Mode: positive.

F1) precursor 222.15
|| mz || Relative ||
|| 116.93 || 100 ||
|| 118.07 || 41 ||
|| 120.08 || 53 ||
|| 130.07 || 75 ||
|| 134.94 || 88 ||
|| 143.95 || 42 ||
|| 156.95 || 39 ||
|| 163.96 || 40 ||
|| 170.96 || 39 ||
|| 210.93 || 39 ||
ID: Best ion formula, uncertain: C13H20NO2+. Another ion of the same compound would help confirm this. It comes off at 1.2 min.

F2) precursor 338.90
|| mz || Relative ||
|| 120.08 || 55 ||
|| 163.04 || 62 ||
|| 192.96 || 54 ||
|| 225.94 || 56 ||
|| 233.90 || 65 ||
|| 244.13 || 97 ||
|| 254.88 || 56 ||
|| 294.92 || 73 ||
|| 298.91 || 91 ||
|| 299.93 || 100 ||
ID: Reads as inorganic or metal-containing ion. It comes off at 1.5 min.

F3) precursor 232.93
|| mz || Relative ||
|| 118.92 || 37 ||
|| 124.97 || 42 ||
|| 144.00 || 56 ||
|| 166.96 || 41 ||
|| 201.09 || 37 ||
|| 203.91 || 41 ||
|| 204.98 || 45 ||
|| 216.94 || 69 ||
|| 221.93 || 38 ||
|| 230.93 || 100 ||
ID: Reads as inorganic or metal-containing ion. It comes off at 1.7 min.

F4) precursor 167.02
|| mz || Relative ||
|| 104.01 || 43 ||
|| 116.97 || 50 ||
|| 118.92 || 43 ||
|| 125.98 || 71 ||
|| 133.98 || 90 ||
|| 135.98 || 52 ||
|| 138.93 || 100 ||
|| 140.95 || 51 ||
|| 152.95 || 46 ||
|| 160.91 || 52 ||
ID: Reads as inorganic or metal-containing ion. It comes off at 2.6 min.

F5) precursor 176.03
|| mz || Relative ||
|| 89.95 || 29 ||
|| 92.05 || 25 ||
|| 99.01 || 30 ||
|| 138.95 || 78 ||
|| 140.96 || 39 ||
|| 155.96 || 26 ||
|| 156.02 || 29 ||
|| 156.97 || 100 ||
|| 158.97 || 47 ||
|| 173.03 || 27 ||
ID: Reads as inorganic or metal-containing ion. It comes off at 3.4 min.

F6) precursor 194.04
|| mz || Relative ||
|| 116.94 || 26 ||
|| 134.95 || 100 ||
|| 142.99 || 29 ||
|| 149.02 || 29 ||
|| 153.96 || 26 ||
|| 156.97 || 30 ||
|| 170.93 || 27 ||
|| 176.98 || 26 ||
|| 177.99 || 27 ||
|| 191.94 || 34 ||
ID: Reads as inorganic or metal-containing ion. It comes off at 3.4 min.

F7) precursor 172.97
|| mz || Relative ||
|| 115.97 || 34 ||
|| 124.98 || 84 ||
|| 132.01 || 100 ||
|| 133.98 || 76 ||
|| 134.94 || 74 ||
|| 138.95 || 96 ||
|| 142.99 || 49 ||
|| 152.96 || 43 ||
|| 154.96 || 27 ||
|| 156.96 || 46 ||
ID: Reads as inorganic or metal-containing ion. It comes off at 3.5 min.

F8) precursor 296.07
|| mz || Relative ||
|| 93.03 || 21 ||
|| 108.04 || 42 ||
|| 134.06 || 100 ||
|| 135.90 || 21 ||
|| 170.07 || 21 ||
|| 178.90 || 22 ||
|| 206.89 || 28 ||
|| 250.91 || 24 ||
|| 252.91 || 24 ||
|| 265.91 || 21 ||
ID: Best ion formula, uncertain: C12H14N3O4S+. It comes off at 3.7 min.

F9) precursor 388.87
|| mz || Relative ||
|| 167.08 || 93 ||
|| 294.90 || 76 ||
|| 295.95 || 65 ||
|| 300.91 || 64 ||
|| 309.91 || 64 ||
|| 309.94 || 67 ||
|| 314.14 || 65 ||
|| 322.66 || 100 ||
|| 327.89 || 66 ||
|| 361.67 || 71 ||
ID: Reads as inorganic or metal-containing ion. It comes off at 4.2 min.

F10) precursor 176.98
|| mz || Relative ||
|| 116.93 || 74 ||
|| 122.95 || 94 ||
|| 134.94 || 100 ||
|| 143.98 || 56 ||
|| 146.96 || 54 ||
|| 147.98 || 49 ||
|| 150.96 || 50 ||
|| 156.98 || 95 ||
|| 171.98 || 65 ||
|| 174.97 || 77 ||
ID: Reads as inorganic or metal-containing ion. It comes off at 4.5 min.

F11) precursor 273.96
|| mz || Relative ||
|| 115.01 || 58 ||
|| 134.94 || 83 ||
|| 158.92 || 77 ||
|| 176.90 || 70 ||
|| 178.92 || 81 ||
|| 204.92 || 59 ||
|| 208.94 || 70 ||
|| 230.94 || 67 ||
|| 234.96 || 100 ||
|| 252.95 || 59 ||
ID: Reads as inorganic or metal-containing ion. It comes off at 4.6 min.

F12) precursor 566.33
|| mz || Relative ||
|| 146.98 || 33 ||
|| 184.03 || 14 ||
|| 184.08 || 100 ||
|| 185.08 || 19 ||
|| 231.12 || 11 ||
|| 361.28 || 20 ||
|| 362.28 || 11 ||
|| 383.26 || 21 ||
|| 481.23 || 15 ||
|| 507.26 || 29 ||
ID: Best ion formula, uncertain: C28H50NNaO7P+. Another ion of the same compound would help confirm this. It comes off at 6.0 min.

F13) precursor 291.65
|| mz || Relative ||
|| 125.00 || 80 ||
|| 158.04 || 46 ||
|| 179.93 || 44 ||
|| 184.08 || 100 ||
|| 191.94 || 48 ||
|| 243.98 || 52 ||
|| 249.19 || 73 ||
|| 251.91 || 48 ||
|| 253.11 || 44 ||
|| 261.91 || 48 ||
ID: Reads as inorganic or metal-containing ion. It comes off at 6.0 min.

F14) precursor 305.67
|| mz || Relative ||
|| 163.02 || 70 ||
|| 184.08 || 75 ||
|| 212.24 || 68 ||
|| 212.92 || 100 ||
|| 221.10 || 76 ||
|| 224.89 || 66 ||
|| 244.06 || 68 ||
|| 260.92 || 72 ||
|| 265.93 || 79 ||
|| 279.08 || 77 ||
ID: Reads as inorganic or metal-containing ion. It comes off at 6.5 min.

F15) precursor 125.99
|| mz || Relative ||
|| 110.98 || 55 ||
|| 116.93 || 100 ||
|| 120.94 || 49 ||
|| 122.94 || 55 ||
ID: Reads as inorganic or metal-containing ion. It comes off at 6.5 min.

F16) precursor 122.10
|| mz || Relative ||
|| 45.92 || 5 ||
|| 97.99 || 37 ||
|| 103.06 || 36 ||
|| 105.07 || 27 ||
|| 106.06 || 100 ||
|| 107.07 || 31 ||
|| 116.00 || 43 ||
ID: Composition C8H12N+; not identified further. It comes off at 6.6 min.

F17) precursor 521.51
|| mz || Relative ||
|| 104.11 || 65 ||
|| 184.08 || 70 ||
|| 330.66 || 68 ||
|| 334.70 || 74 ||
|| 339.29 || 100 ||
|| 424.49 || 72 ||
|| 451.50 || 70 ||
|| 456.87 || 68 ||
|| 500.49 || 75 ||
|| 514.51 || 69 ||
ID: Reads as inorganic or metal-containing ion. It comes off at 7.1 min.

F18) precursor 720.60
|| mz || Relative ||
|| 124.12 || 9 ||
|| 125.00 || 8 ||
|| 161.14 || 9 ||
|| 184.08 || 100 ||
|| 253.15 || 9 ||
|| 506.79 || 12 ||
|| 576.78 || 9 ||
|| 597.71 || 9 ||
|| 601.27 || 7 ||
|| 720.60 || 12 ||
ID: Likely the lipid PC O-32:0 (C40H82NO7P, [M+H]+). It comes off at 7.1 min.

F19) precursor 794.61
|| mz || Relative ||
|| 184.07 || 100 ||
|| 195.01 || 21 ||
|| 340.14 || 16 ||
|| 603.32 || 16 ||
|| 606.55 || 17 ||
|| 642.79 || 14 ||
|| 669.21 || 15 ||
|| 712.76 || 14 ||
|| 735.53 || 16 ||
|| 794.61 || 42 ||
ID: Best ion formula, uncertain: C46H85NO7P+. It comes off at 7.4 min.

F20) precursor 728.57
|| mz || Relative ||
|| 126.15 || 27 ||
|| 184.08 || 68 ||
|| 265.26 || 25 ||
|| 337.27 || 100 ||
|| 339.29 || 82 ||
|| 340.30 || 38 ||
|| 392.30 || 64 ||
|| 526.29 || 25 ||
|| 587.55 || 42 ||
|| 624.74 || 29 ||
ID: Best ion formula, uncertain: C41H79NO7P+. A better scan would help confirm this. It comes off at 7.5 min.

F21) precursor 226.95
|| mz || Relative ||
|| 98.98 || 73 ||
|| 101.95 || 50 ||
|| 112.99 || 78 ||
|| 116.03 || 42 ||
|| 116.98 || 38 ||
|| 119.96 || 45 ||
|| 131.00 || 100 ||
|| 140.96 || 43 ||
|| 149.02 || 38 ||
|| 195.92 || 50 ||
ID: Reads as inorganic or metal-containing ion. It comes off at 7.6 min.

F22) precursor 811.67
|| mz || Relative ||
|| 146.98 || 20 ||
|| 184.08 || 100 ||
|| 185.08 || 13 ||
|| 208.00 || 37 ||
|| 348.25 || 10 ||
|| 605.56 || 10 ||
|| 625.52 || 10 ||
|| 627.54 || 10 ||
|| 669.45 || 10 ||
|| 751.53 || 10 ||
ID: Likely the lipid SM 42:3;O2 (C47H91N2O6P, [M+H]+). It comes off at 8.1 min.

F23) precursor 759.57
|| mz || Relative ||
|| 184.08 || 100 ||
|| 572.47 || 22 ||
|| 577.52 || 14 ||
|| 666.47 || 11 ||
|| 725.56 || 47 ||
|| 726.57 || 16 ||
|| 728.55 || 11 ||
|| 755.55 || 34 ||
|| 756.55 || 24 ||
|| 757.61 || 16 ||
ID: Best ion formula, uncertain: C41H80N2O8P+. It comes off at 8.6 min.

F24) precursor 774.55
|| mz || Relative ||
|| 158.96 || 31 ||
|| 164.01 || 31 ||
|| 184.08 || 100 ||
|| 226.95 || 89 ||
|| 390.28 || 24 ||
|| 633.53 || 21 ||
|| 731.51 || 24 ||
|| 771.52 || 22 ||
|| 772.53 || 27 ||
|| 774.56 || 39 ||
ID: Composition C43H78NNaO7P+; not identified further. Another ion of the same compound would help confirm this. It comes off at 9.9 min.

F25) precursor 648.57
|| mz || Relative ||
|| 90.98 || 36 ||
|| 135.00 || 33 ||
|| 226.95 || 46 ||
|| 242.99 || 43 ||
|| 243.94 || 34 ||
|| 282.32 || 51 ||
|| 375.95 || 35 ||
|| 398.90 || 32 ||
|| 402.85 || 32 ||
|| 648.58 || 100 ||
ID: Reads as inorganic or metal-containing ion. It comes off at 10.5 min.

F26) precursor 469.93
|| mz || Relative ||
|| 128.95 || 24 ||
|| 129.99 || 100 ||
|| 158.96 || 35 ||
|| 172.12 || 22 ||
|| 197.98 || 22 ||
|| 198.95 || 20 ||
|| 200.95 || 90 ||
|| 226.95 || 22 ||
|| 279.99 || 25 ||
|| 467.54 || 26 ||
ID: Reads as inorganic or metal-containing ion. It comes off at 10.8 min.

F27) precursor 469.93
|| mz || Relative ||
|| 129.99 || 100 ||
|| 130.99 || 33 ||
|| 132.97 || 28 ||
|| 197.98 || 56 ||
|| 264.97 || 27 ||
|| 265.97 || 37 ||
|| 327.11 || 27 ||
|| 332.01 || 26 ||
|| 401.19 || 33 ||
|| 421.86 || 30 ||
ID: Reads as inorganic or metal-containing ion. It comes off at 13.0 min.

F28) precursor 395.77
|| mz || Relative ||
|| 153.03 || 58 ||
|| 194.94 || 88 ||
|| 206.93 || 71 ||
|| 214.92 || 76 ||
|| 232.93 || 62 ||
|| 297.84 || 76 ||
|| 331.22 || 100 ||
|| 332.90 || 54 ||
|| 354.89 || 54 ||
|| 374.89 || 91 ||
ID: Reads as inorganic or metal-containing ion. It comes off at 13.3 min.

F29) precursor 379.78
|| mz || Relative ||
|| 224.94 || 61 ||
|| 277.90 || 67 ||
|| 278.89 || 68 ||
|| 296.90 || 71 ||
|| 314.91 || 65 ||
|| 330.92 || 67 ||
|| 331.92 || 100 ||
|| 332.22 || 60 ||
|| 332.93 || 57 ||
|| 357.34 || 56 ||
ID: Reads as inorganic or metal-containing ion. It comes off at 13.4 min.

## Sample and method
Organism or sample type: Homo sapiens
Instrument: maXis
Sample: material: sputum; extract: ethyl acetate then methanol; method: Bruker maXis qTOF, positive mode, LC-MS/MS; clinical group: cystic fibrosis
Project: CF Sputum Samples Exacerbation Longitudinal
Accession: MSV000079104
